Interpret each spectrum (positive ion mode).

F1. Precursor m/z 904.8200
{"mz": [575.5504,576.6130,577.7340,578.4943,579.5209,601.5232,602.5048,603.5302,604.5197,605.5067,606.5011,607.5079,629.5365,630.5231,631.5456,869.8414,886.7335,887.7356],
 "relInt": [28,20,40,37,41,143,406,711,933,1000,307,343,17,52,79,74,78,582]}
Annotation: Tentative composition C57H108NO6+. What was isolated is the M+2 isotope of that ion. It comes off at 1682 s.

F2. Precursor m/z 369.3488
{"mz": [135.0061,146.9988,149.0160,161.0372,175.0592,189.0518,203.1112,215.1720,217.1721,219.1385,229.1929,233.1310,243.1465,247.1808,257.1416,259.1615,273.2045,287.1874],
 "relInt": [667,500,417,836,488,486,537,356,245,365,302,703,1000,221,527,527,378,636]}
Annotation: Ion formula C27H45+; adduct and structure open. A better scan would help confirm this. Much of the strong signal is not assigned to this ion. It comes off at 1674 s.

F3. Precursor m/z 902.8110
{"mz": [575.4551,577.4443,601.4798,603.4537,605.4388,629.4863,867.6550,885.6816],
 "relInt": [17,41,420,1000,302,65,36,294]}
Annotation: Tentative composition C57H108NO6+. Much of the strong signal is not assigned to this ion. It comes off at 1682 s.

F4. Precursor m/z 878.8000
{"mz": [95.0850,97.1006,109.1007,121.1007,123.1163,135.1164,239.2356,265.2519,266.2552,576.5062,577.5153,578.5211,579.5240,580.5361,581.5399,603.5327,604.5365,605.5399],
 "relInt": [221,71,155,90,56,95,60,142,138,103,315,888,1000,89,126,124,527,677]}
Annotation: Tentative composition C55H106NO6+. What was isolated is the M+2 isotope of that ion. It comes off at 1680 s.

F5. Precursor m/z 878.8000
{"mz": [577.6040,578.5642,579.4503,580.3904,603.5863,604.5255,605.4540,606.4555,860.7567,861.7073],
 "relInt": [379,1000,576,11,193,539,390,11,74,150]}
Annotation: Tentative composition C55H106NO6+. What was isolated is the M+2 isotope of that ion. It comes off at 1670 s.

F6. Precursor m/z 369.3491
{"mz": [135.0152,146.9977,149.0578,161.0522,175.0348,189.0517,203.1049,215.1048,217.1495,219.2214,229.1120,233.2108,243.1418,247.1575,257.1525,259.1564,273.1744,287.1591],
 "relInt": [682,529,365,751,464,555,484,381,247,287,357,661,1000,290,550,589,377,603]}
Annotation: Ion formula C27H45+; adduct and structure open. A better scan would help confirm this. Much of the strong signal is not assigned to this ion. It comes off at 1691 s.

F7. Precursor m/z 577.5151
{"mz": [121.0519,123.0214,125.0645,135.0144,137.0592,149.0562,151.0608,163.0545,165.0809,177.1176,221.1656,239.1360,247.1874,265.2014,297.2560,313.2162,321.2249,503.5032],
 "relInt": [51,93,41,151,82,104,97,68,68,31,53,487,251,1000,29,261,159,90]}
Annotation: Ion formula C37H69O4+; adduct and structure open. A better scan would help confirm this. Much of the strong signal is not assigned to this ion. It comes off at 1675 s.

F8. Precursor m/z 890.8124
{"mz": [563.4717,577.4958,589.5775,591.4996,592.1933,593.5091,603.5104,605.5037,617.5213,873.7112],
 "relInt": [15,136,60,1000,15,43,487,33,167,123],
 "label": ["","","","C37H67O5+","","C37H69O5+","","","",""]}
Annotation: Tentative composition C56H108NO6+. It comes off at 1684 s.

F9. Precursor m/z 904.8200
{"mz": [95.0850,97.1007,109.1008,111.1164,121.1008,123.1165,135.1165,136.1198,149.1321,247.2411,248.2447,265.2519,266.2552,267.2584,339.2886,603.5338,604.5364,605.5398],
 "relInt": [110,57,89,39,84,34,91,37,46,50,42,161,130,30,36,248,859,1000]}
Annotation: Ion formula C57H108NO6+; adduct and structure open. What was isolated is the M+2 isotope of that ion. It comes off at 1672 s.

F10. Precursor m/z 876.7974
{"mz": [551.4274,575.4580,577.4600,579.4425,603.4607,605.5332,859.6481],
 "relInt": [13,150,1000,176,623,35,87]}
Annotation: Ion formula C55H106NO6+; adduct and structure open. A better scan would help confirm this. Much of the strong signal is not assigned to this ion. It comes off at 1686 s.

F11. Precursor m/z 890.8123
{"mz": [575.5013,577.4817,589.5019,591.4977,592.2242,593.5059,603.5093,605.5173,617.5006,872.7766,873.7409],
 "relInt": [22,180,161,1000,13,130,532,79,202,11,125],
 "label": ["","C36H65O5+","C37H67NO4+•","C37H67O5+","","","","","","",""]}
Annotation: Ion C56H108NO6+, likely [M+NH4]+ of C56H104O6; structure open. Likely class: Glycerolipids. A better scan would help confirm this. Estimated probability 0.87. It comes off at 1693 s.

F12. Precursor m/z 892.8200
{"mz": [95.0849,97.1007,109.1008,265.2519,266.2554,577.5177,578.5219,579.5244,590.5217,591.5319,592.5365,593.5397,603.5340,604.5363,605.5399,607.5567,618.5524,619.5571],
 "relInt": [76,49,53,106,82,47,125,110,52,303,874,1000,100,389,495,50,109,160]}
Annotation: Ion formula C56H108NO6+; adduct and structure open. What was isolated is the M+2 isotope of that ion. It comes off at 1687 s.

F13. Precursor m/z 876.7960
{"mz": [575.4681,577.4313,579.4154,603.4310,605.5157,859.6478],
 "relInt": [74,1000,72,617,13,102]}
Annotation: Ion formula C55H106NO6+; adduct and structure open. A better scan would help confirm this. Much of the strong signal is not assigned to this ion. It comes off at 1678 s.

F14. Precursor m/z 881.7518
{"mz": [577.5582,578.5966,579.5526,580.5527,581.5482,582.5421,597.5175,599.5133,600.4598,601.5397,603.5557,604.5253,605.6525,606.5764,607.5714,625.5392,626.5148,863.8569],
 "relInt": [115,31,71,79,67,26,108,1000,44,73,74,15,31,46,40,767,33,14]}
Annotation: Ion formula C55H102NaO6+; adduct and structure open. A better scan would help confirm this. It comes off at 1678 s.

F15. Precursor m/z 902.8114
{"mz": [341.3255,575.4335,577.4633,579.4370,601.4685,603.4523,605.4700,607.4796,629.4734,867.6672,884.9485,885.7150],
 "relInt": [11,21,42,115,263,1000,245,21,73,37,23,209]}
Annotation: Tentative composition C57H108NO6+. A better scan would help confirm this. Much of the strong signal is not assigned to this ion. It comes off at 1691 s.

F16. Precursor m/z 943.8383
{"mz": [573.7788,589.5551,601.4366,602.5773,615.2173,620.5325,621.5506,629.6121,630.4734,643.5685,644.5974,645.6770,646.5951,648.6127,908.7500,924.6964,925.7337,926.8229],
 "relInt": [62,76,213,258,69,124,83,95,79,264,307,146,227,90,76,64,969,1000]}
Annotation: Tentative composition C59H111N2O6+. Another ion of the same compound would help confirm this. It comes off at 1685 s.

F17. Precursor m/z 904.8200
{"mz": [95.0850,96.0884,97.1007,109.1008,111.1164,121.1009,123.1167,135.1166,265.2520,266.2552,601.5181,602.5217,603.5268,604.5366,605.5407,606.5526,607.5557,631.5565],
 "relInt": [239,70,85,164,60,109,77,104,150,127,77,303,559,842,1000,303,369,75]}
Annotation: Ion formula C57H108NO6+; adduct and structure open. What was isolated is the M+2 isotope of that ion. It comes off at 1682 s.

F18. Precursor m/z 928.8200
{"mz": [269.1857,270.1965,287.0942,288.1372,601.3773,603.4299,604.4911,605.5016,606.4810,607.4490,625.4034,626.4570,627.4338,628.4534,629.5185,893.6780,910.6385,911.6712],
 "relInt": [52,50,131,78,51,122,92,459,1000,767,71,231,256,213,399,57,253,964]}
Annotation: Ion formula C59H108NO6+; adduct and structure open. What was isolated is the M+2 isotope of that ion. It comes off at 1670 s.

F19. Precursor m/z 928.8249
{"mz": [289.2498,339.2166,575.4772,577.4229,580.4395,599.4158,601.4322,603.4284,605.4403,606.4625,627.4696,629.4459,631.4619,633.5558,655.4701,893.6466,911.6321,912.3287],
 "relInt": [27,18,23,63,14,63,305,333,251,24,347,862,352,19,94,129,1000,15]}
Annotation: Ion formula C59H110NO6+; adduct and structure open. A better scan would help confirm this. Much of the strong signal is not assigned to this ion. It comes off at 1681 s.

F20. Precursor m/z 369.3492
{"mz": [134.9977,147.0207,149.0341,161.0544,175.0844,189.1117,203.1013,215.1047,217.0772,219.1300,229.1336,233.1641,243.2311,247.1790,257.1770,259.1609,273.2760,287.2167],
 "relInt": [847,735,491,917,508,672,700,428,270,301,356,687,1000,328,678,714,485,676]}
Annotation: Ion formula C27H45+; adduct and structure open. A better scan would help confirm this. Much of the strong signal is not assigned to this ion. It comes off at 1683 s.

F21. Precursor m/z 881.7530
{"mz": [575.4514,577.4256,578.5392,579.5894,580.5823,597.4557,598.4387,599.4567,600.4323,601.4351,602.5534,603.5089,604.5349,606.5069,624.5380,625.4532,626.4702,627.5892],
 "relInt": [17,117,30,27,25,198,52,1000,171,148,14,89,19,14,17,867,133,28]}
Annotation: Ion formula C55H102NaO6+; adduct and structure open. A better scan would help confirm this. It comes off at 1687 s.

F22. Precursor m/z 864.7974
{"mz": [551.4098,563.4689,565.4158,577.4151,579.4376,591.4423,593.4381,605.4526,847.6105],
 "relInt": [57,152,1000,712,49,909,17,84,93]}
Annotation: Tentative composition C54H106NO6+. Much of the strong signal is not assigned to this ion. It comes off at 1685 s.

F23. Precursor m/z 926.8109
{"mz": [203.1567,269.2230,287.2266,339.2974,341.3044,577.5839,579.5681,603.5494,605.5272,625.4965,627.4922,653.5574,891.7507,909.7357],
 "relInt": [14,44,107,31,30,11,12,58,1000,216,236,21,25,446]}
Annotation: Tentative composition C59H108NO6+. A better scan would help confirm this. Much of the strong signal is not assigned to this ion. It comes off at 1672 s.

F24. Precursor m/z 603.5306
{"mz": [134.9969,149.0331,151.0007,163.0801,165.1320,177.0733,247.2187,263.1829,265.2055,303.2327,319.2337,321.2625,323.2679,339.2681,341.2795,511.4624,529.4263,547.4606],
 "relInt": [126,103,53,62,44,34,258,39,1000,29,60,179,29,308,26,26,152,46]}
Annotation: Ion formula C39H71O4+; adduct and structure open. A better scan would help confirm this. Much of the strong signal is not assigned to this ion. It comes off at 1676 s.

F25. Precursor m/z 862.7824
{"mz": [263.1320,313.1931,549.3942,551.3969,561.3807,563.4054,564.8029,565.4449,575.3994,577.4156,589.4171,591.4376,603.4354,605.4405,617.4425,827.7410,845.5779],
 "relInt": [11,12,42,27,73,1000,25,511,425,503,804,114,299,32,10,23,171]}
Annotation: Tentative composition C54H104NO6+. A better scan would help confirm this. Much of the strong signal is not assigned to this ion. It comes off at 1668 s.

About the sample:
Acquired on: LTQ Velos ETD
Run type: pooled QC
Method: LC-MS/MS lipidomics positive mode
Study: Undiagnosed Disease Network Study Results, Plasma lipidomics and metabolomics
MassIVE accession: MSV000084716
